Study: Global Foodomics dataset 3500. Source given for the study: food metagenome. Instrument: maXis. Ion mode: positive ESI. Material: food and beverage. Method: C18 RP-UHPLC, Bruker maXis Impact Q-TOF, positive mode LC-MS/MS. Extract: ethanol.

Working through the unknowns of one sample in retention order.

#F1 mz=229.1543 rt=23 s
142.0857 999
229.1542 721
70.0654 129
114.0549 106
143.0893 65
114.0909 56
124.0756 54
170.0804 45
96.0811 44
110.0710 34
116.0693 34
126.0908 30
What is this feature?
[M]+ of C11H21N2O3; best candidate, uncertain: Tmap, CC(C(=O)N1CCCC1C(=O)[O-])[N+](C)(C)C. Estimated probability 0.69.
Assigned peaks: 70.0654 C4H8N+ | 96.0811 C6H10N+ | 114.0549 C5H8NO2+ | 114.0909 C6H12NO+ | 124.0756 C7H10NO+ | 142.0857 C7H12NO2+ (loss of C4H9NO) | 170.0804 C8H12NO3+ (loss of C3H9N) | 229.1542 C11H21N2O3+ precursor
Structure candidates, most likely first: 69% Tmap, CC(C(=O)N1CCCC1C(=O)[O-])[N+](C)(C)C as [M]+ | 3% C[N+](C)(C)CCC(=O)N1CCCC1C(=O)O as [M]+ (in silico) | 28% something else

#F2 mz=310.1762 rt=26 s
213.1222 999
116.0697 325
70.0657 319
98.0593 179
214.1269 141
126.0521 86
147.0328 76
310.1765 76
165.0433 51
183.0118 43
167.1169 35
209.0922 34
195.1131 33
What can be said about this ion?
[M+H]+ of C15H23N3O4; probably Pro-Pro-Pro, O=C(O)C1CCCN1C(=O)C1CCCN1C(=O)C1CCCN1 or a near isomer. Likely class: Polypeptides. Estimated probability 0.77.
Assigned peaks: 70.0657 C4H8N+ | 98.0593 C5H8NO+ | 116.0697 C5H10NO2+ | 213.1222 C10H17N2O3+ (loss of C5H7NO) | 310.1765 C15H24N3O4+ precursor
Structure candidates for C15H23N3O4 [M+H]+, most likely first: 77% Pro-Pro-Pro, O=C(O)C1CCCN1C(=O)C1CCCN1C(=O)C1CCCN1 | 23% something else

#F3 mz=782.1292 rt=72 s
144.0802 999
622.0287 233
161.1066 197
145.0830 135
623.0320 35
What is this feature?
Low-mass fragments fit 161.1066 C10H13N2+, 144.0802 C10H10N+. No confident formula. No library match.

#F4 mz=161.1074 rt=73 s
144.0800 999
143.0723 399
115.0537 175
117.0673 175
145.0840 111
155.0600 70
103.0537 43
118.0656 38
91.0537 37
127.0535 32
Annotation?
Likely Tryptamine, NCCc1c[nH]c2ccccc12 (C10H12N2, [M+H]+). Likely class: Indoles and derivatives. Estimated probability 0.83.
Assigned peaks: 103.0537 C8H7+ (loss of C2H6N2) | 115.0537 C9H7+ (loss of CH6N2) | 143.0723 C10H9N+• | 144.0800 C10H10N+ (loss of NH3)
Structure candidates for C10H12N2 [M+H]+, most likely first: 83% Tryptamine, NCCc1c[nH]c2ccccc12 | 17% something else

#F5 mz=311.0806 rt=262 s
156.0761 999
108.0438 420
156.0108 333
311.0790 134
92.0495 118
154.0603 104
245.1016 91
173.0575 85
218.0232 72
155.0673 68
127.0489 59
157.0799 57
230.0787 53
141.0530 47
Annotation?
Likely Sulfadimethoxine, COc1cc(NS(=O)(=O)c2ccc(N)cc2)nc(OC)n1 (C12H14N4O4S, [M+H]+). Likely class: Benzene and substituted derivatives. Estimated probability 0.79.
Assigned peaks: 92.0495 C6H6N+ from *c1ccc(N)cc1 | 108.0438 C6H6NO+ | 154.0603 C6H8N3O2+ from *Nc1cc(OC)nc(OC)n1 | 156.0108 C6H6NO2S+ from *S(=O)(=O)c1ccc(N)cc1 | 156.0761 C6H10N3O2+ from *Nc1cc(OC)nc(OC)n1 | 218.0232 C6H8N3O4S+ from *S(=O)(=O)Nc1cc(OC)nc(OC)n1 | 245.1016 C12H13N4O2+ (loss of H2O2S) | 311.0790 C12H15N4O4S+ precursor
Structure candidates for C12H14N4O4S [M+H]+, most likely first: 79% Sulfadimethoxine, COc1cc(NS(=O)(=O)c2ccc(N)cc2)nc(OC)n1 | 9% sulphamoprine, COc1cc(OC)nc(NS(=O)(=O)c2ccc(N)cc2)n1 | 5% Sulfadoxine, COc1ncnc(NS(=O)(=O)c2ccc(N)cc2)c1OC | 7% something else

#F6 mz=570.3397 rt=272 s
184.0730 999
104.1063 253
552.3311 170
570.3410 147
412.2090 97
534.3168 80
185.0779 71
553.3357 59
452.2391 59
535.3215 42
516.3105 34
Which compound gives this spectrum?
A weak lead: LPC 18:1;O3, C26H52NO10P, [M+H]+. Estimated probability 0.92.
Assigned peaks: 104.1063 C5H14NO+ | 184.0730 C5H15NO4P+ | 412.2090 C17H35NO8P+ | 452.2391 C20H39NO8P+ | 534.3168 C26H49NO8P+ (loss of 2 H2O) | 570.3410 C26H53NO10P+ precursor

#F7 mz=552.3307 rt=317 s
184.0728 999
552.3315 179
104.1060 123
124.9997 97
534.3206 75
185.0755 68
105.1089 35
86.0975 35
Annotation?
A weak lead: LPC 18:2;O2, C26H50NO9P, [M+H]+. Estimated probability 0.89.
Assigned peaks: 104.1060 C5H14NO+ | 124.9997 C2H6O4P+ | 184.0728 C5H15NO4P+ | 552.3315 C26H51NO9P+ precursor

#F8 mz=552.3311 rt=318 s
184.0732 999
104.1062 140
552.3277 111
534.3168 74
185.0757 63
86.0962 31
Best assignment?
A weak lead: LPC 18:2;O2, C26H50NO9P, [M+H]+. Estimated probability 0.89.
Assigned peaks: 104.1062 C5H14NO+ | 184.0732 C5H15NO4P+ | 534.3168 C26H49NO8P+ (loss of H2O) | 552.3277 C26H51NO9P+ precursor

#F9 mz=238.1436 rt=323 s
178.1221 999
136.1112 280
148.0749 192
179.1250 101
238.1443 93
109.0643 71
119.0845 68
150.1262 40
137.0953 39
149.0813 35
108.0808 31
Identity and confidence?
Ion C13H20NO3+, likely [M+H]+ of C13H19NO3; structure open. Estimated probability 0.89.
Assigned peaks: 109.0643 C7H9O+ | 119.0845 C9H11+ | 136.1112 C9H14N+ | 148.0749 C9H10NO+ (loss of C4H10O2) | 178.1221 C11H16NO+ (loss of C2H4O2) | 238.1443 C13H20NO3+ precursor

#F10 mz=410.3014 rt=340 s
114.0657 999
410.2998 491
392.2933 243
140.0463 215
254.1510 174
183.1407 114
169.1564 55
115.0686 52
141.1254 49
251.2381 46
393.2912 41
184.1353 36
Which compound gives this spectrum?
Tentative composition C22H40N3O4+. This ion alone may not settle the call. Estimated probability 0.57.
Assigned peaks: 114.0657 C4H8N3O+ | 140.0463 C7H8O3+• | 254.1510 C14H22O4+• | 410.2998 C22H40N3O4+ precursor

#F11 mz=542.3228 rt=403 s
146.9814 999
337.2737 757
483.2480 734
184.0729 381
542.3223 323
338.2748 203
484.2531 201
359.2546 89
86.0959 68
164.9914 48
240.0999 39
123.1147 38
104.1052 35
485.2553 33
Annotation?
Ion C26H50NNaO7P+, likely [M+Na]+ of C26H50NO7P; structure open. Likely class: Glycerophospholipids. Estimated probability 1.00.
Assigned peaks: 86.0959 C5H12N+ | 146.9814 C2H5NaO4P+ | 164.9914 C2H7NaO5P+ | 337.2737 C21H37O3+ | 359.2546 C21H36NaO3+ | 483.2480 C23H41NaO7P+ (loss of C3H9N) | 542.3223 C26H50NNaO7P+ precursor

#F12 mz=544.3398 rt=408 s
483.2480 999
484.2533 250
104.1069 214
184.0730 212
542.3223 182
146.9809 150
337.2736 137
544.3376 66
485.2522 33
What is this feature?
Ion formula C28H51NO7P+; adduct and structure open. Some main peaks are unassigned, so the spectrum may be mixed.

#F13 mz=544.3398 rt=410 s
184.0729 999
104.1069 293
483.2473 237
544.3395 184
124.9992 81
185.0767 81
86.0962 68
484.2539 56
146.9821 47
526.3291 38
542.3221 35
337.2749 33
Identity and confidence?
Likely the lipid LPC 20:4 (C28H50NO7P, [M+H]+). Estimated probability 0.73.
Assigned peaks: 86.0962 C5H12N+ | 104.1069 C5H14NO+ | 124.9992 C2H6O4P+ | 184.0729 C5H15NO4P+ | 544.3395 C28H51NO7P+ precursor

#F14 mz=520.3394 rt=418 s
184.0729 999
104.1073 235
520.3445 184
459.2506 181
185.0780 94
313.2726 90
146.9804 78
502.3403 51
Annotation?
A weak lead: LPC 18:2, C26H50NO7P, [M+H]+. Estimated probability 0.54.
Assigned peaks: 104.1073 C5H14NO+ | 184.0729 C5H15NO4P+ | 313.2726 C19H37O3+ | 520.3445 C26H51NO7P+ precursor

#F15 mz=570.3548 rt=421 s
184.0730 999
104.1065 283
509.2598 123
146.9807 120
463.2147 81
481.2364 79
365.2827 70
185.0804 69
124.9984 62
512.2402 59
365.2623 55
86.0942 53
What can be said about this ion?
Ion C30H53NO7P+, likely [M+H]+ of C30H52NO7P; structure open. Likely class: Glycerophospholipids. This scan alone may not settle the call. Estimated probability 0.88.
Assigned peaks: 104.1065 C5H14NO+ | 184.0730 C5H15NO4P+ | 185.0804 C9H13O4+

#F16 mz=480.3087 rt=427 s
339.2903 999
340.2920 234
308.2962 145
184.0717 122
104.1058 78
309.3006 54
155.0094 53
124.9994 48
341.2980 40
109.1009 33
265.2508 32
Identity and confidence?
Ion formula C23H47NO7P+; adduct and structure open. This scan alone may not settle the call.

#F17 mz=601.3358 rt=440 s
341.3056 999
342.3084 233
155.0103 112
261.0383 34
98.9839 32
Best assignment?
Likely the lipid LPI 18:0 (C27H53O12P, [M+H]+). Estimated probability 0.78.
Assigned peaks: 155.0103 C3H8O5P+ | 341.3056 C21H41O3+

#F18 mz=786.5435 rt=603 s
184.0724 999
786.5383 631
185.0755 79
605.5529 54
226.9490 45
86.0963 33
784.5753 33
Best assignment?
Tentative composition C46H77NO7P+. This ion alone may not settle the call. Estimated probability 0.75.
Assigned peaks: 184.0724 C5H15NO4P+ | 786.5383 C46H77NO7P+ precursor

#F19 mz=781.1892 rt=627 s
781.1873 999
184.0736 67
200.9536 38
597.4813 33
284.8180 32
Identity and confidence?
Reads as siloxane background ion. This scan alone may not settle the call. Estimated probability 0.93.

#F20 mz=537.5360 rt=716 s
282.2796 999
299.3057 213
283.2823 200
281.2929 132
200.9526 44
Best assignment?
Tentatively N-[2-(hexadecanoylamino)ethyl]hexadecanamide, CCCCCCCCCCCCCCCC(=O)NCCNC(=O)CCCCCCCCCCCCCCC or a related isomer (C34H68N2O2, [M+H]+). Likely class: Fatty Acyls. Estimated probability 0.68.
Assigned peaks: 282.2796 C18H36NO+ | 299.3057 C18H39N2O+
Structure candidates for C34H68N2O2 [M+H]+, most likely first: 68% N-[2-(hexadecanoylamino)ethyl]hexadecanamide, CCCCCCCCCCCCCCCC(=O)NCCNC(=O)CCCCCCCCCCCCCCC | 32% something else

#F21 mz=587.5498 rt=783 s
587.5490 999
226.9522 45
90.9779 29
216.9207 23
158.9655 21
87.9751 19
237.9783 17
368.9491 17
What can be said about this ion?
Ion formula C36H72N2NaO2+; adduct and structure open. This ion alone may not settle the call.

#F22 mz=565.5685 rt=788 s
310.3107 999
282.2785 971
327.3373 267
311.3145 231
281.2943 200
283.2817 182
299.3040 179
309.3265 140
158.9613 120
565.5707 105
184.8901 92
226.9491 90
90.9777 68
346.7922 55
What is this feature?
Tentatively N-[2-(hexadecanoylamino)ethyl]octadecanamide, CCCCCCCCCCCCCCCCCC(=O)NCCNC(=O)CCCCCCCCCCCCCCC or a related isomer (C36H72N2O2, [M+H]+). Likely class: Fatty Acyls. Estimated probability 0.55.
Assigned peaks: 281.2943 C18H37N2+ | 282.2785 C18H36NO+ | 299.3040 C18H39N2O+ | 309.3265 C20H41N2+ | 310.3107 C20H40NO+ | 327.3373 C20H43N2O+ | 565.5707 C36H73N2O2+ precursor
Structure candidates for C36H72N2O2 [M+H]+, most likely first: 55% N-[2-(hexadecanoylamino)ethyl]octadecanamide, CCCCCCCCCCCCCCCCCC(=O)NCCNC(=O)CCCCCCCCCCCCCCC | 45% something else

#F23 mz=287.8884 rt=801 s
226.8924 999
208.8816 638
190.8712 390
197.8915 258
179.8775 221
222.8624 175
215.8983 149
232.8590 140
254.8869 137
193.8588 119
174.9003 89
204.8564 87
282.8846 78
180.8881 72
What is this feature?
Reads as inorganic or metal-containing ion. Estimated probability 0.80.

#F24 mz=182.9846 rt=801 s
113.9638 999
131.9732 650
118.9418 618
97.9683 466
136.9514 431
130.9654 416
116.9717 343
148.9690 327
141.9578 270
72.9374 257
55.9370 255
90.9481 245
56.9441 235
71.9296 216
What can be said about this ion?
Reads as inorganic or metal-containing ion. Estimated probability 0.80.
